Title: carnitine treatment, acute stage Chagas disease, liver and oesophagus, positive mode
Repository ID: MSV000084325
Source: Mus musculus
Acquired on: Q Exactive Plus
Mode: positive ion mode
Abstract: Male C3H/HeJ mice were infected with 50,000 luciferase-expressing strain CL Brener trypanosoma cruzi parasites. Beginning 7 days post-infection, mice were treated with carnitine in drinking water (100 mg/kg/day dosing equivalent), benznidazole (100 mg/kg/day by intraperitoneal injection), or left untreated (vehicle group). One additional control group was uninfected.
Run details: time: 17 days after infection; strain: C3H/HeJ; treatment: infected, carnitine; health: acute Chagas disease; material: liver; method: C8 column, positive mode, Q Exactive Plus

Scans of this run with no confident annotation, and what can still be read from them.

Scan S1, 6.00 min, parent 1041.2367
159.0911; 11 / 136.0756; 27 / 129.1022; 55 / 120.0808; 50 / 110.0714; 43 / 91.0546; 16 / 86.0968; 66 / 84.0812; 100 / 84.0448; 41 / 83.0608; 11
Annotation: Low-mass fragments fit 120.0808 C8H10N+, 110.0714 C5H8N3+, 91.0546 C7H7+, 86.0968 C5H12N+, 84.0812 C5H10N+, 84.0448 C4H6NO+, 83.0608 C4H7N2+.

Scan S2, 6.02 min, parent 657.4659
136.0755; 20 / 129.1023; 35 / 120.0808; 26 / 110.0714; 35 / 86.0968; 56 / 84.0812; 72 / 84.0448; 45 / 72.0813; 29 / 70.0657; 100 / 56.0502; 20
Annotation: Candidate ion formulas, none certain: C35H65N2O9+ 0.08. Low-mass fragments fit 120.0808 C8H10N+, 110.0714 C5H8N3+, 86.0968 C5H12N+, 84.0812 C5H10N+, 84.0448 C4H6NO+, 72.0813 C4H10N+, 70.0657 C4H8N+, 56.0502 C3H6N+.

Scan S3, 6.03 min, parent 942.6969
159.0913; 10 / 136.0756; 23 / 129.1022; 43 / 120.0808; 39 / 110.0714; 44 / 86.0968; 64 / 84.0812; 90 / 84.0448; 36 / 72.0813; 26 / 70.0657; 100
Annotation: Low-mass fragments fit 159.0913 C10H11N2+, 120.0808 C8H10N+, 110.0714 C5H8N3+, 86.0968 C5H12N+, 84.0812 C5H10N+, 84.0448 C4H6NO+, 72.0813 C4H10N+, 70.0657 C4H8N+.

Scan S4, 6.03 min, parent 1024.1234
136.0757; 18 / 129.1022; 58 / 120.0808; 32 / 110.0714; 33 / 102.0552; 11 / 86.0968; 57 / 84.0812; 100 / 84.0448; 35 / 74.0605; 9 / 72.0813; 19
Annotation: Low-mass fragments fit 120.0808 C8H10N+, 110.0714 C5H8N3+, 102.0552 C4H8NO2+, 86.0968 C5H12N+, 84.0812 C5H10N+, 84.0448 C4H6NO+, 74.0605 C3H8NO+, 72.0813 C4H10N+.

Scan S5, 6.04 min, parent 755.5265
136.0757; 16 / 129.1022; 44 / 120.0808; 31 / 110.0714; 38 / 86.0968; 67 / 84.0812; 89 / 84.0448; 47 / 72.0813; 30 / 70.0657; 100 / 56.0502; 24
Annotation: Candidate ion formulas, none certain: C37H75N2O13+ 0.13. Low-mass fragments fit 120.0808 C8H10N+, 110.0714 C5H8N3+, 86.0968 C5H12N+, 84.0812 C5H10N+, 84.0448 C4H6NO+, 72.0813 C4H10N+, 70.0657 C4H8N+, 56.0502 C3H6N+.

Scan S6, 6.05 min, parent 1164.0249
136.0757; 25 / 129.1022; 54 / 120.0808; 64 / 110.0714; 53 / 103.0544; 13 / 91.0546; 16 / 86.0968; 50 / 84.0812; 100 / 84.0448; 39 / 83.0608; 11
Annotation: Low-mass fragments fit 120.0808 C8H10N+, 110.0714 C5H8N3+, 103.0544 C8H7+, 91.0546 C7H7+, 86.0968 C5H12N+, 84.0812 C5H10N+, 84.0448 C4H6NO+, 83.0608 C4H7N2+.

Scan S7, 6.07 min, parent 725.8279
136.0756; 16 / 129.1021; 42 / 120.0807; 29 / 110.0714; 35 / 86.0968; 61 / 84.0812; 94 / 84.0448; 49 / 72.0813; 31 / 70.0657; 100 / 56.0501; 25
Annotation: Low-mass fragments fit 120.0807 C8H10N+, 110.0714 C5H8N3+, 86.0968 C5H12N+, 84.0812 C5H10N+, 84.0448 C4H6NO+, 72.0813 C4H10N+, 70.0657 C4H8N+, 56.0501 C3H6N+.

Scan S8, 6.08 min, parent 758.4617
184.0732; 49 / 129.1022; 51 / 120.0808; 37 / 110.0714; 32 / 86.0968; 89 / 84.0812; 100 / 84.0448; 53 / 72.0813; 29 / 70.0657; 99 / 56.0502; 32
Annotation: Low-mass fragments fit 120.0808 C8H10N+, 110.0714 C5H8N3+, 86.0968 C5H12N+, 84.0812 C5H10N+, 84.0448 C4H6NO+, 72.0813 C4H10N+, 70.0657 C4H8N+, 56.0502 C3H6N+.

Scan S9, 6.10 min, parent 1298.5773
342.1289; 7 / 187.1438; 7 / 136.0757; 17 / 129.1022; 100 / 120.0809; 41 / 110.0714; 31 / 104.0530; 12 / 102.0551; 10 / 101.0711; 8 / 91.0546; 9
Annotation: Low-mass fragments fit 120.0809 C8H10N+, 110.0714 C5H8N3+, 102.0551 C4H8NO2+, 101.0711 C4H9N2O+, 91.0546 C7H7+.

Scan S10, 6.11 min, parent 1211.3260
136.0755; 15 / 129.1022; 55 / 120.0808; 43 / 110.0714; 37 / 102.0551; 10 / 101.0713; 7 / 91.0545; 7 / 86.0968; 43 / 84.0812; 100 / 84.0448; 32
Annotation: Low-mass fragments fit 120.0808 C8H10N+, 110.0714 C5H8N3+, 102.0551 C4H8NO2+, 101.0713 C4H9N2O+, 91.0545 C7H7+, 86.0968 C5H12N+, 84.0812 C5H10N+, 84.0448 C4H6NO+.

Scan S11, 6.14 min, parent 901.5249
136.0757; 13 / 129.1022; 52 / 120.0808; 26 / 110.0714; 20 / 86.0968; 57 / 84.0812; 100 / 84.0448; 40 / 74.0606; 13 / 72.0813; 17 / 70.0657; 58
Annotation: Low-mass fragments fit 120.0808 C8H10N+, 110.0714 C5H8N3+, 86.0968 C5H12N+, 84.0812 C5H10N+, 84.0448 C4H6NO+, 74.0606 C3H8NO+, 72.0813 C4H10N+, 70.0657 C4H8N+.

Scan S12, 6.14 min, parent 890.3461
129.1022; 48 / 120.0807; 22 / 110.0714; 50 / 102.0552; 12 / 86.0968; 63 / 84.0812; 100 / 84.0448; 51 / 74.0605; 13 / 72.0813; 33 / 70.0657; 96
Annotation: Low-mass fragments fit 120.0807 C8H10N+, 110.0714 C5H8N3+, 86.0968 C5H12N+, 84.0812 C5H10N+, 84.0448 C4H6NO+, 74.0605 C3H8NO+, 72.0813 C4H10N+, 70.0657 C4H8N+.

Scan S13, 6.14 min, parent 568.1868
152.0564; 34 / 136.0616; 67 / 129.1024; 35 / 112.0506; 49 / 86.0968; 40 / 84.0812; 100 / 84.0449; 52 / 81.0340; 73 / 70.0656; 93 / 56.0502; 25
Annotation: Low-mass fragments fit 129.1024 C6H13N2O+, 112.0506 C4H6N3O+, 86.0968 C5H12N+, 84.0812 C5H10N+, 84.0449 C4H6NO+, 81.0340 C5H5O+, 70.0656 C4H8N+, 56.0502 C3H6N+.

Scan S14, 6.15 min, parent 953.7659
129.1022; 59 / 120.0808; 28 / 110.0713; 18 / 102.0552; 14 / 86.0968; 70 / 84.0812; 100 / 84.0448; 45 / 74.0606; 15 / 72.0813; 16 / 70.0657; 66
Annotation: Low-mass fragments fit 120.0808 C8H10N+, 110.0713 C5H8N3+, 86.0968 C5H12N+, 84.0812 C5H10N+, 84.0448 C4H6NO+, 74.0606 C3H8NO+, 72.0813 C4H10N+, 70.0657 C4H8N+.

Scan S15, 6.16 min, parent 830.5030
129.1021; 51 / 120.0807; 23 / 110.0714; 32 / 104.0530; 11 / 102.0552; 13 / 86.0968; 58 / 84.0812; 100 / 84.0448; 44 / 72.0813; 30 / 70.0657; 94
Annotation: Low-mass fragments fit 120.0807 C8H10N+, 110.0714 C5H8N3+, 102.0552 C4H8NO2+, 86.0968 C5H12N+, 84.0812 C5H10N+, 84.0448 C4H6NO+, 72.0813 C4H10N+, 70.0657 C4H8N+.

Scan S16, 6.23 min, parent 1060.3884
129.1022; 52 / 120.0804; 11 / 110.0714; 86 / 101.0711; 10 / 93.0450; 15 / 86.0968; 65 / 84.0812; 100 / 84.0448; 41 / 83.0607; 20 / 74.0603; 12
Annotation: Low-mass fragments fit 120.0804 C8H10N+, 110.0714 C5H8N3+, 93.0450 C5H5N2+, 86.0968 C5H12N+, 84.0812 C5H10N+, 84.0448 C4H6NO+, 83.0607 C4H7N2+, 74.0603 C3H8NO+.

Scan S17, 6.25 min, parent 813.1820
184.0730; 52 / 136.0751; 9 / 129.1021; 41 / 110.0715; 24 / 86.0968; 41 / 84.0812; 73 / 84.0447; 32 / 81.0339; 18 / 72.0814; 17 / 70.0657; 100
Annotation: Low-mass fragments fit 110.0715 C5H8N3+, 86.0968 C5H12N+, 84.0812 C5H10N+, 84.0447 C4H6NO+, 81.0339 C5H5O+, 72.0814 C4H10N+, 70.0657 C4H8N+.
